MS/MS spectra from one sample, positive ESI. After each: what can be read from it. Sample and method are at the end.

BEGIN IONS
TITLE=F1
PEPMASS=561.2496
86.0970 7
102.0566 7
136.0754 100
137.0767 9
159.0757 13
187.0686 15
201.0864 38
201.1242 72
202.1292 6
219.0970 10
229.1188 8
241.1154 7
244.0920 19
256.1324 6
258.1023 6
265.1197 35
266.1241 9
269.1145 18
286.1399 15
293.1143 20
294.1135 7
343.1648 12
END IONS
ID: Low-mass fragments fit 159.0757 C6H11N2O3+, 136.0754 C8H10NO+. tR 76 s.

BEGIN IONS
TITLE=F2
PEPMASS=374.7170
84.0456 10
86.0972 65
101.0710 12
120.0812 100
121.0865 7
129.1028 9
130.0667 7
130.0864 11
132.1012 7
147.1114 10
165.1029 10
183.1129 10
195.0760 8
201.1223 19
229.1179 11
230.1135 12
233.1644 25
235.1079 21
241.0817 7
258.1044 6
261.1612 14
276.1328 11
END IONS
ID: Low-mass fragments fit 130.0864 C6H12NO2+, 101.0710 C4H9N2O+. tR 219 s.

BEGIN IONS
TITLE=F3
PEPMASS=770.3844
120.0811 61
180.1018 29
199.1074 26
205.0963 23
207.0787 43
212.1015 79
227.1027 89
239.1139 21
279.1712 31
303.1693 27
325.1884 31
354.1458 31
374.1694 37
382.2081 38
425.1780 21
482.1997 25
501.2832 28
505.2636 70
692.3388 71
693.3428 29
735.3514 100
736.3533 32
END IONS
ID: Mass differences fit C6H6 to 692.3388. tR 248 s.

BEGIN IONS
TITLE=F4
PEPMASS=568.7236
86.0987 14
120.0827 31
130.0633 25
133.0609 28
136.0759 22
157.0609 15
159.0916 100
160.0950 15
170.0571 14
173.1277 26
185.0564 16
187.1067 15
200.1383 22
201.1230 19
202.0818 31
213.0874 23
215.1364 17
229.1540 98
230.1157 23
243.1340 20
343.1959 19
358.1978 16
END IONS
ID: Low-mass fragments fit 159.0916 C10H11N2+, 157.0609 C6H9N2O3+, 136.0759 C8H10NO+. tR 196 s.

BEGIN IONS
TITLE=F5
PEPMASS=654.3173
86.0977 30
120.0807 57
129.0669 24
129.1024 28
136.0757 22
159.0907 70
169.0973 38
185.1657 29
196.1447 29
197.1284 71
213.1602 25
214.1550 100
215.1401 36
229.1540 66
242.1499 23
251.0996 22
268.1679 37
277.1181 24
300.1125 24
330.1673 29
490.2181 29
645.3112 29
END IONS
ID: Low-mass fragments fit 169.0973 C8H13N2O2+, 136.0757 C8H10NO+, 129.1024 C6H13N2O+. tR 212 s.

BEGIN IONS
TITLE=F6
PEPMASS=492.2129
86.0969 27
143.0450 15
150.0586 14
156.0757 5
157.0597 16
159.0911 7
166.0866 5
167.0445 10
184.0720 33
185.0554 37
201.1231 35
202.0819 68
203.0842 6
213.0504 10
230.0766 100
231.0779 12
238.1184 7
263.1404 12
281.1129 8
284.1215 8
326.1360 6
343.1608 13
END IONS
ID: Low-mass fragments fit 166.0866 C9H12NO2+, 159.0911 C10H11N2+, 143.0450 C5H7N2O3+, 86.0969 C5H12N+. tR 148 s.

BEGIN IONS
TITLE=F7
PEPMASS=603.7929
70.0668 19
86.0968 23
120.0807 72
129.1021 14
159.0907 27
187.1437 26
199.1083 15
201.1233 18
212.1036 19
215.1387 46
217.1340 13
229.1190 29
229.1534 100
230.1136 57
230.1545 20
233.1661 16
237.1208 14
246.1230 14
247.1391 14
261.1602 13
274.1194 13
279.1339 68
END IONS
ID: Low-mass fragments fit 129.1021 C6H13N2O+, 86.0968 C5H12N+. tR 215 s.

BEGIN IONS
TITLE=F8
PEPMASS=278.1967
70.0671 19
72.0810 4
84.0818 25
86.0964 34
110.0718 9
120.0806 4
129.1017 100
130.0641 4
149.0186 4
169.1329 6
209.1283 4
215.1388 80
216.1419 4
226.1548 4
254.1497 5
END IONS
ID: Low-mass fragments fit 129.1017 C6H13N2O+, 86.0964 C5H12N+. tR 137 s.

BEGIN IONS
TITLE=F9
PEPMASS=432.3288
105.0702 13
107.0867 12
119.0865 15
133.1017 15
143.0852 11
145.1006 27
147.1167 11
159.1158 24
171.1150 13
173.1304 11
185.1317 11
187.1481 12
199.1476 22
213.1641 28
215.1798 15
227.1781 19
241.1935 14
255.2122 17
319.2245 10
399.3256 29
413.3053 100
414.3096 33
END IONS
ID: Low-mass fragments fit 147.1167 C11H15+, 145.1006 C11H13+, 143.0852 C11H11+, 105.0702 C8H9+. tR 280 s.

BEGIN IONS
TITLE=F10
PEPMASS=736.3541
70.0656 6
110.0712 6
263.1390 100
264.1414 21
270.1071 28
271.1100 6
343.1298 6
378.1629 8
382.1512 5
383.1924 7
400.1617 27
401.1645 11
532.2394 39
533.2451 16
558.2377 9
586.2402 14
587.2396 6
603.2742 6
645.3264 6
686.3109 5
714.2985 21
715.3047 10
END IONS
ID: Low-mass fragments fit 110.0712 C5H8N3+, 70.0656 C4H8N+. tR 255 s.

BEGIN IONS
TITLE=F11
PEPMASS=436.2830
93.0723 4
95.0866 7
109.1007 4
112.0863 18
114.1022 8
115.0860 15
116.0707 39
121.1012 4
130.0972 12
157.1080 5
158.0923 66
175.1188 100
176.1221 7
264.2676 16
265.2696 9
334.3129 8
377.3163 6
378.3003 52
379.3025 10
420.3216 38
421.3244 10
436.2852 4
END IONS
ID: Low-mass fragments fit 158.0923 C6H12N3O2+, 157.1080 C6H13N4O+, 130.0972 C5H12N3O+, 116.0707 C5H10NO2+, 115.0860 C5H11N2O+, 114.1022 C5H12N3+, 112.0863 C5H10N3+. tR 373 s.

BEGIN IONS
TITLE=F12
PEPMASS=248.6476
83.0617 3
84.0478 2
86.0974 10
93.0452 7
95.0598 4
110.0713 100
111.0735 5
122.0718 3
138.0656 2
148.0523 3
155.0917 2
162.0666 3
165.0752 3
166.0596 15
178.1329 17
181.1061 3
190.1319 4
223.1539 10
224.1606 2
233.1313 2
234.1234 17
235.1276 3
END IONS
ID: No annotation. tR 86 s.

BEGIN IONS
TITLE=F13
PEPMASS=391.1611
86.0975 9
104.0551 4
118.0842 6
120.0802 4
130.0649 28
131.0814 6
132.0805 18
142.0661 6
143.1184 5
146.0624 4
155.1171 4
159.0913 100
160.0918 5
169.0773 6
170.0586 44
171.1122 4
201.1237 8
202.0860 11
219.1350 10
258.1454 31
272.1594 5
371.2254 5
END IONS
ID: [M+H]+ of C18H22N4O6; a weak lead is CC(NC(=O)C(CC(=O)O)NC(=O)C(N)Cc1c[nH]c2ccccc12)C(=O)O or something close to it. tR 133 s.
Ranked candidates for C18H22N4O6 [M+H]+: CC(NC(=O)C(CC(=O)O)NC(=O)C(N)Cc1c[nH]c2ccccc12)C(=O)O 25% | CC(N)C(=O)NC(Cc1c[nH]c2ccccc12)C(=O)NC(CC(=O)O)C(=O)O 7% | CC(N)C(=O)NC(CC(=O)O)C(=O)NC(Cc1c[nH]c2ccccc12)C(=O)O 5% | CC(NC(=O)C(N)Cc1c[nH]c2ccccc12)C(=O)NC(CC(=O)O)C(=O)O 4% | CC(NC(=O)C(Cc1c[nH]c2ccccc12)NC(=O)C(N)CC(=O)O)C(=O)O 3% | none of these 56%
Assigned peaks: 202.0860 = C12H12NO2+ | 201.1237 = C9H17N2O3+ | 171.1122 = C8H15N2O2+ | 170.0586 = C9H6N4+• | 159.0913 = C10H11N2+ | 155.1171 = C8H15N2O+ | 143.1184 = C7H15N2O+ | 132.0805 = C9H10N+ | 131.0814 = C5H11N2O2+ | 130.0649 = C9H8N+

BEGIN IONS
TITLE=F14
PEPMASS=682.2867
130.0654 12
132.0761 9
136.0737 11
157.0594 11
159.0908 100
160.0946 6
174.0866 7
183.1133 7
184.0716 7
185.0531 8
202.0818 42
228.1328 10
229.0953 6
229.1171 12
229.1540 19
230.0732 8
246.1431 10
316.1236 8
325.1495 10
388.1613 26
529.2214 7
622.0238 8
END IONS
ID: Low-mass fragments fit 174.0866 C6H12N3O3+, 159.0908 C10H11N2+, 130.0654 C9H8N+. tR 208 s.

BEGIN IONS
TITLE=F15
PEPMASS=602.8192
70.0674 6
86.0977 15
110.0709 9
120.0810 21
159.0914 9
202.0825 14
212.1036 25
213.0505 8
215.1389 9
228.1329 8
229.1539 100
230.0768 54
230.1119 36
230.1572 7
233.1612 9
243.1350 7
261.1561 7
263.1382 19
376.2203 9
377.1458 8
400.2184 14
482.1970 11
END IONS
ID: Low-mass fragments fit 159.0914 C10H11N2+, 110.0709 C5H8N3+. tR 211 s.

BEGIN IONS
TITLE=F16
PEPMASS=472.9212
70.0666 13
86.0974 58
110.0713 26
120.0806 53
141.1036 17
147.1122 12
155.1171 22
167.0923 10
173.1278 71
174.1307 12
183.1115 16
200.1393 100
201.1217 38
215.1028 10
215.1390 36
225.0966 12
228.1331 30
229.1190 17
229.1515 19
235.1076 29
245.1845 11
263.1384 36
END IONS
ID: Low-mass fragments fit 167.0923 C7H11N4O+, 147.1122 C6H15N2O2+, 110.0713 C5H8N3+. tR 217 s.

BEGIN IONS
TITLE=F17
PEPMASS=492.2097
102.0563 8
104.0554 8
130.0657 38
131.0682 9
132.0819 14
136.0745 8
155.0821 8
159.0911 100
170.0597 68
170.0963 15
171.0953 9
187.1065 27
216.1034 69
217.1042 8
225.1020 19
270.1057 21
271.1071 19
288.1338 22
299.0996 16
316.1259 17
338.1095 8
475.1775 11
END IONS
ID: Ion formula probably C22H30N5O8+. tR 90 s.
Ranked candidates for C22H29N5O8 [M+H]+: CC(NC(=O)C(CCC(=O)O)NC(=O)C(N)Cc1c[nH]c2ccccc12)C(=O)NC(CO)C(=O)O (in silico) 6% | CC(O)C(NC(=O)CNC(=O)C(CCC(=O)O)NC(=O)C(N)Cc1c[nH]c2ccccc12)C(=O)O (in silico) 4% | none of these 90%
Assigned peaks: 338.1095 = C13H16N5O6+ | 299.0996 = C13H17NO7+• | 288.1338 = C15H18N3O3+ | 271.1071 = C15H15N2O3+ | 225.1020 = C14H13N2O+ | 170.0963 = C12H12N+ | 170.0597 = C11H8NO+ | 159.0911 = C10H11N2+ | 155.0821 = C7H11N2O2+ | 130.0657 = C9H8N+

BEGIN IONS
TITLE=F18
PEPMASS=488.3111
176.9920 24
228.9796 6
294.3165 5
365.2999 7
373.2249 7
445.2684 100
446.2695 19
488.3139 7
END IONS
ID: A weak lead: LPE O-18:1, C23H48NO6P, [M+Na]+. tR 435 s.
Assigned peaks: 488.3139 = precursor | 445.2684 = C21H43NaO6P+ loss of C2H5N | 176.9920 = C3H7NaO5P+

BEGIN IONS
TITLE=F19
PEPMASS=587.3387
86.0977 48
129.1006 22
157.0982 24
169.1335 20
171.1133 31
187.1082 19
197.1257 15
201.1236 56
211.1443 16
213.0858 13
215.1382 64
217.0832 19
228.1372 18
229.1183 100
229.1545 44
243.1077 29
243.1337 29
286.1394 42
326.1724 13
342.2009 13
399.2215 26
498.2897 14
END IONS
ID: Low-mass fragments fit 169.1335 C9H17N2O+. tR 197 s.

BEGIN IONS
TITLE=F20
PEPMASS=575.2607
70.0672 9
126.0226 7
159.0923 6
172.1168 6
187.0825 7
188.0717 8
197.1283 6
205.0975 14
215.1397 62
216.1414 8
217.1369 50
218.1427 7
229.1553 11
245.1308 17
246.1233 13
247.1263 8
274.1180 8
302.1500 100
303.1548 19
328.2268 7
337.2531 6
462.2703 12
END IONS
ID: Ion C30H35N6O6+, likely [M+H]+ of C30H34N6O6; structure open. Likely class: Polypeptides. tR 235 s.
Ranked candidates for C30H34N6O6 [M+H]+: NC(CO)C(=O)NC(Cc1c[nH]c2ccccc12)C(=O)N1CCCC1C(=O)NC(Cc1c[nH]c2ccccc12)C(=O)O (in silico) 18% | NC(Cc1c[nH]c2ccccc12)C(=O)NC(CO)C(=O)N1CCCC1C(=O)NC(Cc1c[nH]c2ccccc12)C(=O)O (in silico) 5% | none of these 77%
Assigned peaks: 328.2268 = C21H30NO2+ | 302.1500 = C16H20N3O3+ | 274.1180 = C14H16N3O3+ | 246.1233 = C13H16N3O2+ | 229.1553 = C11H21N2O3+ | 215.1397 = C10H19N2O3+ | 205.0975 = C11H13N2O2+ | 197.1283 = C10H17N2O2+ | 187.0825 = C6H11N4O3+ | 159.0923 = C10H11N2+

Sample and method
Organism: Mus musculus
Instrument: impact
Method: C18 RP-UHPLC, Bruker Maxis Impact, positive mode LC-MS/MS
